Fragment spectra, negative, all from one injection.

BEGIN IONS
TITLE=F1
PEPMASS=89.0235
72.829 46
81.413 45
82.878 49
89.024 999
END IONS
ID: The ion is C3H5O3-. A better scan would help confirm this. Observed at 0.9 min. Collision energy 57.

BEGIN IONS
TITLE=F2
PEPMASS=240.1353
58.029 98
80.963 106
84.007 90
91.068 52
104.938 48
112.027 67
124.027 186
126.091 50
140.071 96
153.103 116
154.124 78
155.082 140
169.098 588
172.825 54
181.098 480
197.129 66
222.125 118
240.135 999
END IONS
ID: Precursor loses H2O to 222.125, HNCO to 197.129. Tentatively CC(C)CC1NC(=O)C(CCC(N)=O)NC1=O or a related isomer (C11H19N3O3, [M-H]-). Likely class: Carboxylic acids and derivatives. Estimated probability 0.51. Observed at 0.9 min. Collision energy 57.
Chance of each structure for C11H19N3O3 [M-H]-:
- 51% CC(C)CC1NC(=O)C(CCC(N)=O)NC1=O
- 3% 3-(5-butan-2-yl-3,6-dioxopiperazin-2-yl)propanamide, CCC(C)C1NC(=O)C(CCC(N)=O)NC1=O (in silico)
- 46% other

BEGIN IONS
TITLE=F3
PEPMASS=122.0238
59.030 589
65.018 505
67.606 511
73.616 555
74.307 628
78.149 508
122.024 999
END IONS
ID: Ion formula probably C6H4NO2-. A better scan would help confirm this. Some main peaks are unassigned, so the spectrum may be mixed. Observed at 1.0 min. Collision energy 57.

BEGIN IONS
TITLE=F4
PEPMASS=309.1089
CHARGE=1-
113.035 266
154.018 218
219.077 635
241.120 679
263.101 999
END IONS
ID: Precursor loses CH2O2 to 263.101. Ion formula probably C14H17N2O6-. Estimated probability 0.87. Observed at 0.9 min. Collision energy 57.

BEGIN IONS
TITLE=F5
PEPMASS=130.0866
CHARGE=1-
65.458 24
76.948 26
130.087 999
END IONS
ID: Ion formula probably C6H12NO2-. A better scan would help confirm this. Observed at 0.9 min. Collision energy 57.

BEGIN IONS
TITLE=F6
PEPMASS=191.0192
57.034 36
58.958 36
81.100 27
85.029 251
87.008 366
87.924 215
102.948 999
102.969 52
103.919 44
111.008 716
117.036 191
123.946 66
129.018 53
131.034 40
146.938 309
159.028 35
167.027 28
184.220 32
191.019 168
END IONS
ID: Fragments: 129.018 C5H5O4-, 111.008 C5H3O3-, 87.008 C3H3O3-, 85.029 C4H5O2-. [M-H]- of C6H8O7, probably Citric acid, O=C(O)CC(O)(CC(=O)O)C(=O)O. The spectrum may be mixed. Observed at 0.9 min. Collision energy 57.

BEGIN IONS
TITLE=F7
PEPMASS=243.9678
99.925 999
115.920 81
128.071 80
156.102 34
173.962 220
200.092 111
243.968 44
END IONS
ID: Likely inorganic or metal-containing ion. Estimated probability 0.80. Observed at 0.9 min. Collision energy 57.

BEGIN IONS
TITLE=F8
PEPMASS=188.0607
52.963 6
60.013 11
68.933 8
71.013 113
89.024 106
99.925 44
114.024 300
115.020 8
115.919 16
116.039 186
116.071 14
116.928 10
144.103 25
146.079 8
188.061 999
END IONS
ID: Formula: undetermined. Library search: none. Observed at 0.9 min. Collision energy 57.

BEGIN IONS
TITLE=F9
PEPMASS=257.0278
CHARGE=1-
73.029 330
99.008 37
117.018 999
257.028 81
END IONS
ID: Ion formula probably C10H9O8-. A better scan would help confirm this. Estimated probability 0.69. Observed at 1.0 min. Collision energy 57.

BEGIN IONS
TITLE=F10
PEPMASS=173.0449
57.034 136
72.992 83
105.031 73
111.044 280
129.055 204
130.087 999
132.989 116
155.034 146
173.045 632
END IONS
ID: Precursor loses H2O to 155.034, CO2 to 129.055. Assigned ions: 155.034 C7H7O4-, 129.055 C6H9O3-, 111.044 C6H7O2-, 72.992 C2HO3-, 57.034 C3H5O-. The ion is C7H9O5-. Observed at 0.9 min. Collision energy 57.

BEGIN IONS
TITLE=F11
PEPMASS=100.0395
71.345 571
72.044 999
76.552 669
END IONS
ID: Precursor loses CO to 72.044. Ion formula probably C4H6NO2-. Possibly formed in the source. Observed at 0.9 min. Collision energy 57.

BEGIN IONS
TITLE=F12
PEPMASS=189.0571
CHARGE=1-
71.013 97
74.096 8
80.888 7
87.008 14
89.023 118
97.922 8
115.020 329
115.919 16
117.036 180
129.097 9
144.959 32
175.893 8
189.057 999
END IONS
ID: Small ions: 89.023 C3H5O3-, 71.013 C3H3O2-. Formula: undetermined. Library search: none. Observed at 1.0 min. Collision energy 57.

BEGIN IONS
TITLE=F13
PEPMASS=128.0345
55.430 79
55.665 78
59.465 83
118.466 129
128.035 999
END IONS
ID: Ion formula probably C5H6NO3-. Possibly formed in the source. Observed at 1.0 min. Collision energy 57.

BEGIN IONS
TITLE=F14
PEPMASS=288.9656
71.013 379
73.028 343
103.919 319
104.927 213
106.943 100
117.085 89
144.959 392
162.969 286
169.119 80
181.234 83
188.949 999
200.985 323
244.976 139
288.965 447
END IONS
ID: Likely inorganic or metal-containing ion. Estimated probability 0.80. Observed at 1.0 min. Collision energy 57.

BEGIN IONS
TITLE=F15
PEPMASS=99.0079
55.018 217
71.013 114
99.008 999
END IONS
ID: Precursor loses CO to 71.013, CO2 to 55.018. C4H3O3-; most likely C4H4O3 as [M-H]-. No structure assigned. A better scan would help confirm this. Estimated probability 0.79. Observed at 1.0 min. Collision energy 57.
Chance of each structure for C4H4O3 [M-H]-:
- 19% Succinic anhydride, O=C1CCC(=O)O1
- 81% other

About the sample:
MS platform: Thermo Q Exactive HF hybrid Orbitrap
Material: bacterial growth medium
Dose: 20 µM
Medium: Brain Heart Infusion
Treatment: Piroxicam
Run type: medium control
Data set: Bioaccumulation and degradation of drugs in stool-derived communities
